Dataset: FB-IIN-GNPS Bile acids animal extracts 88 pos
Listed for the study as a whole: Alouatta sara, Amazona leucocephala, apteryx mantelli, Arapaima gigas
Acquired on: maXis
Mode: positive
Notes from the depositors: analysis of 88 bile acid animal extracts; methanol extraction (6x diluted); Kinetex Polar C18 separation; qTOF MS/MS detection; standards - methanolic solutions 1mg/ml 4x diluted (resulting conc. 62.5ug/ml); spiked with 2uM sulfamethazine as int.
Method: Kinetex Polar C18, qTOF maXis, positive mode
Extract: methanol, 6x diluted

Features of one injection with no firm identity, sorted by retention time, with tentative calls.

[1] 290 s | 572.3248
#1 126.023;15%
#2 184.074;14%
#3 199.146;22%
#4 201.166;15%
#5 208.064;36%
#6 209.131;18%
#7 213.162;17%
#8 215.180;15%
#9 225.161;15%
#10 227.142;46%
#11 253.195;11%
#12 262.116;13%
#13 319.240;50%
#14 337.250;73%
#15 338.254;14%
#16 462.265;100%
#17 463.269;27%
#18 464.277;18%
Ion C29H50NO8S+, likely [M+H]+ of C29H49NO8S; structure open. Likely class: Steroids and steroid derivatives. Confidence 0.74.
Peak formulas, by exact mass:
- 126.023 = C2H8NO3S+
- 184.074 = C9H12O4+•
- 201.166 = C12H25S+
- 208.064 = C7H14NO4S+
- 215.180 = C16H23+
- 227.142 = C16H19O+
- 253.195 = C19H25+
- 464.277 = C26H40O7+•
Ranked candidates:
- CCC(=O)OC1CCC2(C)C(C1)CC(O)C1C2CC(O)C2(C)C(C(C)CCC(=O)NCCS(=O)(=O)O)CCC12 as [M+H]+ (in silico) 0.14
- CC(CCC(=O)NCCS(=O)(=O)O)C1CCC2C3C(O)CC4CC(OCC(O)CO)CCC4(C)C3CC(O)C12C as [M+H-H2O]+ 0.06
- something else 0.80

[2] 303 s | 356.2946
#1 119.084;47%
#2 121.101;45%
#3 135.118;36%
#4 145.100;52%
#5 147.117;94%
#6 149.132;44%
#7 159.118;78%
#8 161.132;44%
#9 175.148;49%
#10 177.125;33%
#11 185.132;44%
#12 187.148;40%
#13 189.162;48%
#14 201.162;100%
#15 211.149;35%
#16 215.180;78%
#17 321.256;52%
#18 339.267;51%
Ion C24H38NO+, likely [M+H-2H2O]+ of C24H41NO3; structure open. Likely class: Steroids and steroid derivatives. Confidence 0.79.
Peak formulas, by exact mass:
- 121.101 = C9H13+
- 145.100 = C11H13+
- 147.117 = C11H15+
- 149.132 = C11H17+
- 159.118 = C12H15+ (loss of C12H23NO)
- 161.132 = C12H17+ (loss of C12H21NO)
- 175.148 = C13H19+ (loss of C11H19NO)
- 185.132 = C14H17+ (loss of C10H21NO)
- 187.148 = C14H19+ (loss of C10H19NO)
- 211.149 = C16H19+ (loss of C8H19NO)
- 215.180 = C16H23+ (loss of C8H15NO)
- 339.267 = C24H35O+ (loss of NH3)
Ranked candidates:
- CC(CCC(N)=O)C1CCC2C3C(O)CC4CC(O)CCC4(C)C3CCC12C as [M+H-2H2O]+ 0.16
- CC(CCC(N)=O)C1CCC2C3CC(O)C4CC(O)CCC4(C)C3CCC12C as [M+H-2H2O]+ (in silico) 0.11
- CC(CCC(N)=O)C1CCC2C3=CCC4CC(O)CCC4(C)C3CCC21C as [M+H-H2O]+ 0.10
- something else 0.63

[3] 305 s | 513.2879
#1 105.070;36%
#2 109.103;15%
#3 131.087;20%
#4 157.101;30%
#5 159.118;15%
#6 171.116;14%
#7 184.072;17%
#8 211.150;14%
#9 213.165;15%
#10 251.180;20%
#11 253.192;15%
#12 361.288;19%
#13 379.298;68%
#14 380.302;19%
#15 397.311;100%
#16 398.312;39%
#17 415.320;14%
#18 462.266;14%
Small ions: 171.116 C13H15+, 157.101 C12H13+, 105.070 C8H9+. No formula scored well. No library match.

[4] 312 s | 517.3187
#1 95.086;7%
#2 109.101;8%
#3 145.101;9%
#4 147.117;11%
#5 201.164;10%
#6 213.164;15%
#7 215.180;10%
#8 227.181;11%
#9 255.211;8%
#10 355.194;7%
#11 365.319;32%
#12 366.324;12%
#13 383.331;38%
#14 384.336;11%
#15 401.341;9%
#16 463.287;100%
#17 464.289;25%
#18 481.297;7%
Ion C27H49O7S+, likely [M+H]+ of C27H48O7S; structure open. Likely class: Steroids and steroid derivatives. Confidence 0.89.
Peak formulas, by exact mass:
- 95.086 = C7H11+
- 109.101 = C8H13+
- 145.101 = C11H13+
- 147.117 = C11H15+
- 201.164 = C15H21+
- 213.164 = C16H21+
- 215.180 = C16H23+
- 255.211 = C19H27+
- 355.194 = C19H31O4S+ (loss of C8H18O3)
- 463.287 = C27H43O4S+ (loss of 3 H2O)
- 481.297 = C27H45O5S+ (loss of 2 H2O)
Ranked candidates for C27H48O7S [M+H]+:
- CC(CCCC(C)C1CCC2C3C(O)CC4CC(O)CCC4(C)C3CC(O)C12C)COS(=O)(=O)O (in silico) 0.13
- something else 0.87

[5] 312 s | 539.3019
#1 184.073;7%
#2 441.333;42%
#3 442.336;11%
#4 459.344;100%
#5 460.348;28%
Ion C27H48NaO7S+, likely [M+Na]+ of C27H48O7S; structure open. Likely class: Steroids and steroid derivatives. Confidence 0.87.
Peak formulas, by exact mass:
- 441.333 = C27H46NaO3+ (loss of H2O4S)
- 459.344 = C27H48NaO4+ (loss of SO3)

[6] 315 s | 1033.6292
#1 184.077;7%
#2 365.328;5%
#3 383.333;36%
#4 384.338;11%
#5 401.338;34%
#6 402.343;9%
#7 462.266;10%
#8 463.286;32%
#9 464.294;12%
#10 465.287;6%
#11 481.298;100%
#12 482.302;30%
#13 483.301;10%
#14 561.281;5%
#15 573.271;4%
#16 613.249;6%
Ion formula probably C54H97O14S2+. Likely class: Steroids and steroid derivatives. Confidence 0.83.
Peak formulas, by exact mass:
- 383.333 = C24H47OS+
- 463.286 = C27H43O4S+
- 464.294 = C27H44O4S+•
- 481.298 = C27H45O5S+
- 573.271 = C28H45O10S+

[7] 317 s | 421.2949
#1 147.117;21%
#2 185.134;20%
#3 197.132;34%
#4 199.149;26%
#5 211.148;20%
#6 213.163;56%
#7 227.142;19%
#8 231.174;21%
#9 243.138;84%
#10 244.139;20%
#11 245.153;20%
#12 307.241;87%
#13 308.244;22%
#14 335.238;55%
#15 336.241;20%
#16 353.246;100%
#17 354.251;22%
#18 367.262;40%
[M+H]+ of C25H40O5; best candidate, uncertain: COC(=O)CCC(C)C1CCC2C3C(O)CC4CC(O)CCC4(C)C3CC(=O)C12C. Likely class: Steroids and steroid derivatives. Confidence 0.52.
Peak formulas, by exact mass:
- 147.117 = C11H15+
- 197.132 = C15H17+
- 211.148 = C16H19+
- 231.174 = C16H23O+ (loss of C9H18O4)
- 245.153 = C16H21O2+ (loss of C9H20O3)
- 307.241 = C23H31+ (loss of C2H10O5)
- 335.238 = C24H31O+ (loss of CH10O4)
- 353.246 = C24H33O2+ (loss of CH8O3)
- 367.262 = C25H35O2+ (loss of 3 H2O)
Ranked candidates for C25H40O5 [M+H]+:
- COC(=O)CCC(C)C1CCC2C3C(O)CC4CC(O)CCC4(C)C3CC(=O)C12C 0.52
- COC(=O)CCC(C)C1CCC2C3CCC4CC(O)CCC4(C)C3C(O)C(=O)C12C 0.10
- COC1CCC2(C)C(C1)CC(O)C1C2CC(=O)C2(C)C(C(C)CCC(=O)O)CCC12 (in silico) 0.03
- something else 0.35

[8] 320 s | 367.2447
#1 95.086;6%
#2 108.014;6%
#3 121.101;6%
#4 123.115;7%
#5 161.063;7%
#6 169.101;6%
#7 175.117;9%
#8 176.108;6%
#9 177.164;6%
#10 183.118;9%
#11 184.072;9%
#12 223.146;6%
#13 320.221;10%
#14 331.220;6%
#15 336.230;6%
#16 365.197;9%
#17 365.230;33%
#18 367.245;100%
Small ions: 169.101 C13H13+, 121.101 C9H13+, 95.086 C7H11+. No formula scored well. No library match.
